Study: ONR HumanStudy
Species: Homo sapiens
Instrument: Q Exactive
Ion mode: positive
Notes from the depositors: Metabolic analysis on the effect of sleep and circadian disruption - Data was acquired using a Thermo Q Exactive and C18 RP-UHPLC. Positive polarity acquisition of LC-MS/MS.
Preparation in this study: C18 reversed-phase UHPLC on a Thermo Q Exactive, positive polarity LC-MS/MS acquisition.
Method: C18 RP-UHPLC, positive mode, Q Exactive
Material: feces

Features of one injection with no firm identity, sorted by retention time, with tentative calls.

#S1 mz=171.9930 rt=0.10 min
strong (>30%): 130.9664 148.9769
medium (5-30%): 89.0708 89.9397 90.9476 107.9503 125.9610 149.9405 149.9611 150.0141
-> Reads as inorganic or metal-containing ion.

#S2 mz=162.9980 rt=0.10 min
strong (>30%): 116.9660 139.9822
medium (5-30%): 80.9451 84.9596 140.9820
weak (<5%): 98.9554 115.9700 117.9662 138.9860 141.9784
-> Reads as inorganic or metal-containing ion.

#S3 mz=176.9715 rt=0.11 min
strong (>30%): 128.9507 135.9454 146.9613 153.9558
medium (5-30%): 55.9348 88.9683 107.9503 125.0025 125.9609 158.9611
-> Reads as inorganic or metal-containing ion.

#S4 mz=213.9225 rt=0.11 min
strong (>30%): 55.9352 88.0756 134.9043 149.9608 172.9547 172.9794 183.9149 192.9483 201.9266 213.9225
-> Reads as inorganic or metal-containing ion.

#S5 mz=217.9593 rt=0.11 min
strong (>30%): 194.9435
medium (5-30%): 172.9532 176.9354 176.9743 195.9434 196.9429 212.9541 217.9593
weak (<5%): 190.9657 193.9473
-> Reads as inorganic or metal-containing ion.

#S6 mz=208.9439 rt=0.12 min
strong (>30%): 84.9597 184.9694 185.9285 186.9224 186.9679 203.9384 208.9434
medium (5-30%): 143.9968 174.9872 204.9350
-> Reads as inorganic or metal-containing ion.

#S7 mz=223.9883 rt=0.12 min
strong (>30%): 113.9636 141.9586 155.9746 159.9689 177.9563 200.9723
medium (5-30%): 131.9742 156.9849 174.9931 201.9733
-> Reads as inorganic or metal-containing ion.

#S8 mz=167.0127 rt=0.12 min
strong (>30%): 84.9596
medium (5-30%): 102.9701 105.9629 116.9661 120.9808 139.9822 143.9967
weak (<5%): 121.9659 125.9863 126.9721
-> Reads as inorganic or metal-containing ion.

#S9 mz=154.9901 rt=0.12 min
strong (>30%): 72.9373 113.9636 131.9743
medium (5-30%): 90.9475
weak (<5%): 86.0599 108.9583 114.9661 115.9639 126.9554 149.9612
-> Reads as inorganic or metal-containing ion.

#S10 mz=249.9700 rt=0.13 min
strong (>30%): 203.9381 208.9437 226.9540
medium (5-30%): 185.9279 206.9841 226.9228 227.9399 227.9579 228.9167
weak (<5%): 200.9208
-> Reads as inorganic or metal-containing ion.

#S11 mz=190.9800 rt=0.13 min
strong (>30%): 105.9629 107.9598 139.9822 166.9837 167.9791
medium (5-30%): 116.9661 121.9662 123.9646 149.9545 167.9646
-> Reads as inorganic or metal-containing ion.

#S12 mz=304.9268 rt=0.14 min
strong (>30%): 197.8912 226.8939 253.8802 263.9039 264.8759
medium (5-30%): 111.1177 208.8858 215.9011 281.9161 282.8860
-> Reads as inorganic or metal-containing ion.

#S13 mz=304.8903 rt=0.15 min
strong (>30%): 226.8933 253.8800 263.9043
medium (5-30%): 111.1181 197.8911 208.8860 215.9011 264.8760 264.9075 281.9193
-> Reads as inorganic or metal-containing ion.

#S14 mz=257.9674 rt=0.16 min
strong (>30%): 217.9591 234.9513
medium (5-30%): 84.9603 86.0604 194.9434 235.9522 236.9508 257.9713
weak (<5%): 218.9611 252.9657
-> Reads as inorganic or metal-containing ion.

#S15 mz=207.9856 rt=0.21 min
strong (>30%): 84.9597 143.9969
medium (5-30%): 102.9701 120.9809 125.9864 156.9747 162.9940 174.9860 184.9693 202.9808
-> Reads as inorganic or metal-containing ion.

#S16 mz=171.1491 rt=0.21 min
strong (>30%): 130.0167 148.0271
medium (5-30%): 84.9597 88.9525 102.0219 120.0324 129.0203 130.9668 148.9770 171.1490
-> Ion formula C9H19N2O+; adduct and structure open. This scan alone may not settle the call. Much of the strong signal is not assigned to this ion.

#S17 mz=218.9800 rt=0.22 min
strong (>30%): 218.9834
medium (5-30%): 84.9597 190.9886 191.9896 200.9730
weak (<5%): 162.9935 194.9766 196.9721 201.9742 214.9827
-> Probably not a sample metabolite as such: iron adduct ion, FeC9H9NS+. This scan alone may not settle the call.

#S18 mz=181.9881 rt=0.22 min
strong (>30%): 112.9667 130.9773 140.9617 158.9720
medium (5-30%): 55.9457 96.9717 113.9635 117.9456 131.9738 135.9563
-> Reads as inorganic or metal-containing ion.

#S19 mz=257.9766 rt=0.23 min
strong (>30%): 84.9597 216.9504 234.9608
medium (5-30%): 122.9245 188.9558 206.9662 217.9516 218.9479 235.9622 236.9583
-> Reads as inorganic or metal-containing ion.

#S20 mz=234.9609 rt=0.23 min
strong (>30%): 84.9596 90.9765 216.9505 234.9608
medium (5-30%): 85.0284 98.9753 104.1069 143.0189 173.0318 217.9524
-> Reads as inorganic or metal-containing ion. This scan alone may not settle the call.

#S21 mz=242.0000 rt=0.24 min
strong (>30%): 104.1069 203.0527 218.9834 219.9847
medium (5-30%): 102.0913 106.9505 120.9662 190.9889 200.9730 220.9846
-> Reads as inorganic or metal-containing ion. This scan alone may not settle the call.

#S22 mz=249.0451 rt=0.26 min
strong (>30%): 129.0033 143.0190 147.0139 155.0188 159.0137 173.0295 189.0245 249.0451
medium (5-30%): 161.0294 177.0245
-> Mass differences fit C2H4O2 to 189.0245. Formula candidates: C6H9N4O7+ (83% of fragment height).

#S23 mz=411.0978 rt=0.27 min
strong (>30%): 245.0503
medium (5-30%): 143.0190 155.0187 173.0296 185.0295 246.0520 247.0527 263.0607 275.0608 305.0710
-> Formula candidates: C16H19N4O7S+ (100% of fragment height); C19H20N2NaO5S+ (100% of fragment height).

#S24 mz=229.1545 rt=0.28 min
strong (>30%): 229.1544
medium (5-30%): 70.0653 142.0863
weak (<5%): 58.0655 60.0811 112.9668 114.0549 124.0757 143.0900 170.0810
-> [M]+ of C11H21N2O3, probably Tmap, CC(C(=O)N1CCCC1C(=O)[O-])[N+](C)(C)C.
Possible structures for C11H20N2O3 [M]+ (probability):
  71% Tmap, CC(C(=O)N1CCCC1C(=O)[O-])[N+](C)(C)C
  29% other
Fragment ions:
  229.1544 precursor
  170.0810 C8H12NO3+ loss of C3H9N
  142.0863 C7H12NO2+ loss of C4H9NO
  124.0757 C7H10NO+ loss of C4H11NO2
  114.0549 C5H8NO2+ loss of C6H13NO
  70.0653 C4H8N+ pyrrolinium (proline/pyrrolidine immonium)
  60.0811 C3H10N+ protonated trimethylamine
  58.0655 C3H8N+ loss of C8H13NO3

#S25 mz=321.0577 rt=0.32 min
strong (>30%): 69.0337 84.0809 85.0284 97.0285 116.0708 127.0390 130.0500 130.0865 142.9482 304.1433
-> By mass alone: 130.0500 C5H8NO3+, 116.0708 C5H10NO2+, 85.0284 C4H5O2+, 84.0809 C5H10N+. Possible markers: 84.0809 (lysine or pipecolate immonium). Formula candidates: C11H17N2O5S2+ (82% of fragment height).

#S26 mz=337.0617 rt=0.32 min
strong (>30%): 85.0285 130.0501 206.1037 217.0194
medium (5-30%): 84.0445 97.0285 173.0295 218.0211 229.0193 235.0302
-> By mass alone: 130.0501 C5H8NO3+, 85.0285 C4H5O2+, 84.0445 C4H6NO+. Possible markers: 84.0445 (glutamate or glutamine fragment).

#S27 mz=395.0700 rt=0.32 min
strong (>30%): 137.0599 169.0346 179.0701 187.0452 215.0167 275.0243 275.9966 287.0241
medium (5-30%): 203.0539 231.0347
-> No annotation.

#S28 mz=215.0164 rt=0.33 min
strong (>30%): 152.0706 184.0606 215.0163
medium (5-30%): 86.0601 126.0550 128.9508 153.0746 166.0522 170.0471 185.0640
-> Best ion formula, uncertain: C6H8NaO7+. This scan alone may not settle the call.

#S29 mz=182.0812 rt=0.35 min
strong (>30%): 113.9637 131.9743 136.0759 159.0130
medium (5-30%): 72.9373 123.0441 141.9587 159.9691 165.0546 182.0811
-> Best ion formula, uncertain: C9H12NO3+. Much of the strong signal is not assigned to this ion.

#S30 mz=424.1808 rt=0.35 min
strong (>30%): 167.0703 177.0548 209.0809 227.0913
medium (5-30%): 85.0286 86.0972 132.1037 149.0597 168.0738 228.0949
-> Tentatively COc1cc(C(O)C(CO)OC2OC(CO)C(O)C(O)C2O)cc(OC)c1O or a related isomer (C17H26O11, [M+NH4]+).
Possible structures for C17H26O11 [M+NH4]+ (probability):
  15% COc1cc(C(O)C(O)CO)cc(OC)c1OC1OC(CO)C(O)C(O)C1O
  13% COc1cc(C(O)C(CO)OC2OC(CO)C(O)C(O)C2O)cc(OC)c1O
  12% COc1cc(C(OC2OC(CO)C(O)C(O)C2O)C(O)CO)cc(OC)c1O
  3% COc1cc(C(O)C(O)COC2OC(CO)C(O)C(O)C2O)cc(OC)c1O
  57% other
Fragment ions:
  227.0913 C11H15O5+ loss of C6H15NO6
  209.0809 C11H13O4+
  177.0548 C10H9O3+
  167.0703 C9H11O3+
  149.0597 C9H9O2+
  85.0286 C4H5O2+

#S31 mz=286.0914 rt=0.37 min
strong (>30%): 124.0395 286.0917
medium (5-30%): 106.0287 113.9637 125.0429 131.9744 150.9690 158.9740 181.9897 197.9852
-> C12H16NO7+; most likely C12H15NO7 as [M+H]+. No structure assigned.
Fragment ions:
  286.0917 precursor
  124.0395 C6H6NO2+ loss of C6H10O5
  106.0287 C6H4NO+ loss of C6H12O6

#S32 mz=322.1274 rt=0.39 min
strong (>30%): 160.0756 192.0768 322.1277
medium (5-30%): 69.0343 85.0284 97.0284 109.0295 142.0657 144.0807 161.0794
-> Best ion formula, uncertain: C16H20NO6+. This scan alone may not settle the call.
Fragment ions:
  322.1277 precursor
  192.0768 C11H12O3+•
  160.0756 C10H10NO+ loss of C6H10O5
  144.0807 C10H10N+ loss of C6H10O6
  142.0657 C10H8N+ loss of C6H12O6
  109.0295 C6H5O2+
  97.0284 C5H5O2+
  85.0284 C4H5O2+
  69.0343 C4H5O+

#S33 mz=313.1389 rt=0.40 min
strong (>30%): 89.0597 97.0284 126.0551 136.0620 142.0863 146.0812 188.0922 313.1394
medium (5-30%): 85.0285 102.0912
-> Best ion formula, uncertain: C14H21N2O6+. This spectrum alone may not be enough to confirm it.
Fragment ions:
  313.1394 precursor
  188.0922 C8H14NO4+ loss of C6H7NO2
  146.0812 C6H12NO3+ loss of C8H9NO3
  142.0863 C7H12NO2+ loss of C7H9NO4
  136.0620 C7H8N2O+•
  126.0551 C6H8NO2+ loss of C8H13NO4
  102.0912 C5H12NO+
  97.0284 C5H5O2+
  89.0597 C4H9O2+
  85.0285 C4H5O2+

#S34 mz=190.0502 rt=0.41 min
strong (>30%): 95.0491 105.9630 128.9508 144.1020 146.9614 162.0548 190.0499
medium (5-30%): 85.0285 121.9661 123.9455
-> Probably not a sample metabolite as such: iron adduct ion, FeC4H14N4O+.
